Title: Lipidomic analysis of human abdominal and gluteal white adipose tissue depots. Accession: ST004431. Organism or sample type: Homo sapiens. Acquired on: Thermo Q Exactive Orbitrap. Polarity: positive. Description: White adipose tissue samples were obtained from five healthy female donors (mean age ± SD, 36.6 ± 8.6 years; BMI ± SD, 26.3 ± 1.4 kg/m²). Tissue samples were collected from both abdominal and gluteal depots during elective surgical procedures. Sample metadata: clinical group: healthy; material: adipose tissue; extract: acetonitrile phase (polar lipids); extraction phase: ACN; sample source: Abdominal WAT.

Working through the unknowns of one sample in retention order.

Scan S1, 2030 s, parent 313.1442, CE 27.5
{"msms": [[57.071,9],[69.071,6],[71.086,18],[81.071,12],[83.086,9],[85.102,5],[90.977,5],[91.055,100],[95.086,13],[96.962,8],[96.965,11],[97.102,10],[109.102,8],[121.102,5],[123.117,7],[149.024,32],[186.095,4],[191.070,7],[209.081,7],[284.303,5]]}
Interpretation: Ion C19H21O4+, likely [M+H]+ of C19H20O4; structure open. A better scan would help confirm this. (p = 0.87) The spectrum may be mixed.
Chance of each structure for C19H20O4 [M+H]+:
  1-phenylpropyl 3-(4-hydroxy-3-methoxyphenyl)prop-2-enoate, CCC(OC(=O)C=Cc1ccc(O)c(OC)c1)c1ccccc1 (5%)
  [(1R)-1-phenylpropyl] (2S)-2-acetyloxy-2-phenylacetate, CCC(OC(=O)C(OC(C)=O)c1ccccc1)c1ccccc1 (4%)
  Benzyl butyl phthalate, CCCCOC(=O)c1ccccc1C(=O)OCc1ccccc1 (3%)
  none of these (88%)
Annotated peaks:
  209.081 C11H13O4+
  191.070 C11H11O3+
  149.024 C8H5O3+
  123.117 C9H15+
  121.102 C9H13+
  109.102 C8H13+
  97.102 C7H13+
  95.086 C7H11+
  91.055 C7H7+
  85.102 C6H13+
  83.086 C6H11+
  81.071 C6H9+
  71.086 C5H11+
  69.071 C5H9+
  57.071 C4H9+

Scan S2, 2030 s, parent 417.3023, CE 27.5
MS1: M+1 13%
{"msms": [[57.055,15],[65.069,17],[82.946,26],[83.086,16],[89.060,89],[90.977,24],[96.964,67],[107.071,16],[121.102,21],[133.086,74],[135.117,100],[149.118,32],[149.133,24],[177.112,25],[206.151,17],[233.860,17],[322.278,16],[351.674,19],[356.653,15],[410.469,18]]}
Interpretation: Small ions: 149.133 C11H17+, 149.118 C7H17O3+, 135.117 C10H15+, 133.086 C6H13O3+, 121.102 C9H13+, 107.071 C4H11O3+, 89.060 C4H9O2+, 83.086 C6H11+. Commonly read as 133.086 (polyethylene glycol unit), 89.060 (polyethylene glycol unit), though other structures fit.

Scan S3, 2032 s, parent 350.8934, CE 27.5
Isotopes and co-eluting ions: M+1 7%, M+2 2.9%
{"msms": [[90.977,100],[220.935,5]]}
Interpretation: Likely inorganic or metal-containing ion. (p = 0.80)

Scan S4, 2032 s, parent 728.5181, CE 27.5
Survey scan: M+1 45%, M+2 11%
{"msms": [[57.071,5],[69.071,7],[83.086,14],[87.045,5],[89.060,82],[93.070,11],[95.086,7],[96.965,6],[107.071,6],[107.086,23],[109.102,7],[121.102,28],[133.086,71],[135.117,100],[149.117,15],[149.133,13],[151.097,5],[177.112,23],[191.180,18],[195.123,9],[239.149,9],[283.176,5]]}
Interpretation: Best ion formula, uncertain: C36H74NO13+. The call may need more than this one scan. (p = 0.81).
Chance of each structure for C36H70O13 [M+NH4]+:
  CCCCCCCCCC(=O)OCCOCCOCCOCCOCCOCCOCCOCCOCCOCCOC(=O)CCCCC (12%)
  CCCCC(CC)C(=O)OCCOCCOCCOCCOCCOCCOCCOCCOCCOCCOC(=O)C(CC)CCCC (8%)
  CCCCCCCC(=O)OCCOCCOCCOCCOCCOCCOCCOCCOCCOCCOC(=O)C(CC)CCCC (4%)
  none of these (76%)
Annotated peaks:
  283.176 C12H27O7+
  239.149 C10H23O6+
  195.123 C8H19O5+
  191.180 C14H23+
  177.112 C8H17O4+
  151.097 C6H15O4+
  149.133 C11H17+
  149.117 C7H17O3+
  135.117 C10H15+
  133.086 C6H13O3+
  121.102 C9H13+
  109.102 C8H13+
  107.086 C8H11+
  107.071 C4H11O3+
  95.086 C7H11+
  93.070 C7H9+
  89.060 C4H9O2+
  87.045 C4H7O2+
  83.086 C6H11+
  69.071 C5H9+
  57.071 C4H9+

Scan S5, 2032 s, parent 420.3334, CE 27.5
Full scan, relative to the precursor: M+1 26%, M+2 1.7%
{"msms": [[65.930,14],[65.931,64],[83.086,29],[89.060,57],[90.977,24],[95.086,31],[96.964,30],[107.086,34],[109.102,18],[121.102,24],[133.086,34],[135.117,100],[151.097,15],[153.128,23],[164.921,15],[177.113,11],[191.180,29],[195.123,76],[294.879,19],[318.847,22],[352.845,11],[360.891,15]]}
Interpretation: Ion C22H46NO6+, likely [M+NH4]+ of C22H42O6; structure open. A better scan would help confirm this. (p = 0.83).
Annotated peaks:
  195.123 C8H19O5+
  191.180 C14H23+
  153.128 C10H17O+
  151.097 C6H15O4+
  135.117 C10H15+
  121.102 C9H13+
  109.102 C8H13+
  107.086 C8H11+
  95.086 C7H11+
  83.086 C6H11+

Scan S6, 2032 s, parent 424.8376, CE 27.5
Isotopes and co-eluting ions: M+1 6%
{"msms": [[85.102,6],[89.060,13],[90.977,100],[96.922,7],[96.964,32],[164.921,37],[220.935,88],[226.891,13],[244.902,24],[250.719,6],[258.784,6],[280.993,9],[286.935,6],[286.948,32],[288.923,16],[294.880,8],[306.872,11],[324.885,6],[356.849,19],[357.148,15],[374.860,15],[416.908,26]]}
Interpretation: Likely inorganic or metal-containing ion. (p = 0.80)

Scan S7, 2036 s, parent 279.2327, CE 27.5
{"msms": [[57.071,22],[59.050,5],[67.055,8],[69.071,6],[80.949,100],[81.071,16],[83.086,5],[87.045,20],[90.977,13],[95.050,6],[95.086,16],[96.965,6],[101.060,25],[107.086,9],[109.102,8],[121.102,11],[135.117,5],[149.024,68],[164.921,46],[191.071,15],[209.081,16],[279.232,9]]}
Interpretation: Best ion formula, uncertain: C18H31O2+. Some main peaks are unassigned, so the spectrum may be mixed. The spectrum may be mixed.

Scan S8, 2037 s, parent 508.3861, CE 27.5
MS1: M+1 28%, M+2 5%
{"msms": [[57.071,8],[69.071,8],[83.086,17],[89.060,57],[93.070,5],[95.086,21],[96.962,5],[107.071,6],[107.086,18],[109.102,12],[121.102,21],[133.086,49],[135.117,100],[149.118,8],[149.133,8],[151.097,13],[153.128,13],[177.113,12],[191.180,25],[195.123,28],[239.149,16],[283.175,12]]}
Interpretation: Ion C26H54NO8+, likely [M+NH4]+ of C26H50O8; structure open. (p = 0.78).
Annotated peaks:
  283.175 C12H27O7+
  239.149 C10H23O6+
  195.123 C8H19O5+
  191.180 C14H23+
  177.113 C8H17O4+
  153.128 C10H17O+
  151.097 C6H15O4+
  149.133 C11H17+
  149.118 C7H17O3+
  135.117 C10H15+
  133.086 C6H13O3+
  121.102 C9H13+
  109.102 C8H13+
  107.086 C8H11+
  107.071 C4H11O3+
  95.086 C7H11+
  93.070 C7H9+
  89.060 C4H9O2+
  83.086 C6H11+
  69.071 C5H9+
  57.071 C4H9+
